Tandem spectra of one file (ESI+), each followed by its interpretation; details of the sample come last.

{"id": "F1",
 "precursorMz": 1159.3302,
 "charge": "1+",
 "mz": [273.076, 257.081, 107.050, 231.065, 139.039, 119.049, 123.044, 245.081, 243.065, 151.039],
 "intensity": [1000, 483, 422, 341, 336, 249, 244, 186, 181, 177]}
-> Ion formula probably C57H59O26+. (p = 0.81). It comes off at 3.6 min.
Peak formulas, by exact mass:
  107.050 C7H7O+
  119.049 C8H7O+
  123.044 C7H7O2+
  139.039 C7H7O3+
  151.039 C8H7O3+
  231.065 C13H11O4+
  243.065 C14H11O4+
  245.081 C14H13O4+
  257.081 C15H13O4+
  273.076 C15H13O5+

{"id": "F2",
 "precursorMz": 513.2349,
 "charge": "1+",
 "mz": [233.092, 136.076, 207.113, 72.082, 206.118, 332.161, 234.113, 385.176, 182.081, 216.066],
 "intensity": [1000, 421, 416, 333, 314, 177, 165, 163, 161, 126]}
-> Ion C26H33N4O7+, likely [M+H]+ of C26H32N4O7; structure open. (p = 0.87). It comes off at 3.9 min.
Peak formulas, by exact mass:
  72.082 C4H10N+
  136.076 C8H10NO+
  182.081 C9H12NO3+
  206.118 C12H16NO2+
  207.113 C11H15N2O2+
  216.066 C12H10NO3+
  233.092 C12H13N2O3+
  234.113 C13H16NO3+
  332.161 C17H22N3O4+ loss of C9H11NO3
  385.176 C21H25N2O5+ loss of C5H8N2O2

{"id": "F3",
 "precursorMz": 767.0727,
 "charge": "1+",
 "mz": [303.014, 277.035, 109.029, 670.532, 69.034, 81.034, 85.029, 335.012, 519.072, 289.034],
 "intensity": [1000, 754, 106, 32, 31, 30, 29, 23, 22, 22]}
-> Ion formula probably C34H23O21+. (p = 0.60). It comes off at 3.5 min.
Peak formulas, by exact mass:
  109.029 C6H5O2+
  277.035 C13H9O7+

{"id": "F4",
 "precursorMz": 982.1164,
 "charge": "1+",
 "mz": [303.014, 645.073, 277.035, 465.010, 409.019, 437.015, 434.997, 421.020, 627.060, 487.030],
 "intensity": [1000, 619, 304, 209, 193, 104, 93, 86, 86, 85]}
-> Ion C42H32NO27+, likely [M+NH4]+ of C42H28O27; structure open. (p = 0.83). It comes off at 3.6 min.
Peak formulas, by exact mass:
  277.035 C13H9O7+
  645.073 C28H21O18+

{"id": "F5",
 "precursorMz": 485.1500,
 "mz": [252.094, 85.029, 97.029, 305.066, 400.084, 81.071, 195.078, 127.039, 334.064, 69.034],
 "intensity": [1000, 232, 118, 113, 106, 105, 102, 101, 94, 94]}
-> Small ions: 127.039 C6H7O3+, 97.029 C5H5O2+, 85.029 C4H5O2+, 81.071 C6H9+, 69.034 C4H5O+. Tentative formulas, best first: C23H25N4O6S+ (95% of fragment height). It comes off at 4.4 min.

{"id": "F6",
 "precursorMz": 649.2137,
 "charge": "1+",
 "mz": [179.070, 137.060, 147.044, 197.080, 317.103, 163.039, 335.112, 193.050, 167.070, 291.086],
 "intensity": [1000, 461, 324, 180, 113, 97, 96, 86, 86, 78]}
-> [M+H]+ of C31H36O15; a weak lead is COc1cc(C(c2c(O)cc(O)c3c2OC(c2ccc(O)c(O)c2)C(O)C3)C(CO)OC2OC(CO)C(O)C(O)C2O)ccc1O or something close to it. (p = 0.50). It comes off at 3.9 min.
Peak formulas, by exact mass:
  137.060 C8H9O2+
  147.044 C9H7O2+
  163.039 C9H7O3+
  167.070 C9H11O3+
  179.070 C10H11O3+
  193.050 C10H9O4+
  197.080 C10H13O4+
  291.086 C15H15O6+
  317.103 C17H17O6+
  335.112 C17H19O7+

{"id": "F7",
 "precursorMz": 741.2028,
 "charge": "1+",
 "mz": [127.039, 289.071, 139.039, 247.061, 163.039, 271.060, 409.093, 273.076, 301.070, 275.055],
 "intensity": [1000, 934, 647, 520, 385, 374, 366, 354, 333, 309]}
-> Ion C36H37O17+, likely [M+H]+ of C36H36O17; structure open. (p = 0.98). It comes off at 3.4 min.
Peak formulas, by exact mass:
  127.039 C6H7O3+
  139.039 C7H7O3+
  163.039 C9H7O3+
  247.061 C13H11O5+
  271.060 C15H11O5+
  273.076 C15H13O5+
  275.055 C14H11O6+
  289.071 C15H13O6+
  301.070 C16H13O6+
  409.093 C22H17O8+
Ranked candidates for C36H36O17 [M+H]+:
  7-O-Glucopyranosylcatechin-(4alpha->8)-catechin, OCC1OC(Oc2cc(O)c3c(c2)OC(c2ccc(O)c(O)c2)C(O)C3c2c(O)cc(O)c3c2OC(c2ccc(O)c(O)c2)C(O)C3)C(O)C(O)C1O, p=0.06
  OCC1OC(OC2C(c3ccc(O)c(O)c3)Oc3cc(O)cc(O)c3C2c2c(O)cc(O)c3c2OC(c2ccc(O)c(O)c2)C(O)C3)C(O)C(O)C1O, p=0.05
  none of these, p=0.89

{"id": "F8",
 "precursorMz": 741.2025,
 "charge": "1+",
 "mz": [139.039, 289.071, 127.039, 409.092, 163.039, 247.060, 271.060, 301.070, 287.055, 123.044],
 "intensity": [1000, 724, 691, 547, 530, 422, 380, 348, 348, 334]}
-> Ion C36H37O17+, likely [M+H]+ of C36H36O17; structure open. Likely class: Flavonoids. (p = 0.99). It comes off at 2.0 min.
Peak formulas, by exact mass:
  123.044 C7H7O2+
  127.039 C6H7O3+
  139.039 C7H7O3+
  163.039 C9H7O3+
  247.060 C13H11O5+
  271.060 C15H11O5+
  287.055 C15H11O6+
  289.071 C15H13O6+
  301.070 C16H13O6+
  409.092 C22H17O8+
Ranked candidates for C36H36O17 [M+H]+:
  7-O-Glucopyranosylcatechin-(4alpha->8)-catechin, OCC1OC(Oc2cc(O)c3c(c2)OC(c2ccc(O)c(O)c2)C(O)C3c2c(O)cc(O)c3c2OC(c2ccc(O)c(O)c2)C(O)C3)C(O)C(O)C1O, p=0.06
  OCC1OC(OC2C(c3ccc(O)c(O)c3)Oc3cc(O)cc(O)c3C2c2c(O)cc(O)c3c2OC(c2ccc(O)c(O)c2)C(O)C3)C(O)C(O)C1O, p=0.05
  none of these, p=0.89

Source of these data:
Sample origin: Quercus muehlenbergii
Instrument: Orbitrap Fusion
Sample: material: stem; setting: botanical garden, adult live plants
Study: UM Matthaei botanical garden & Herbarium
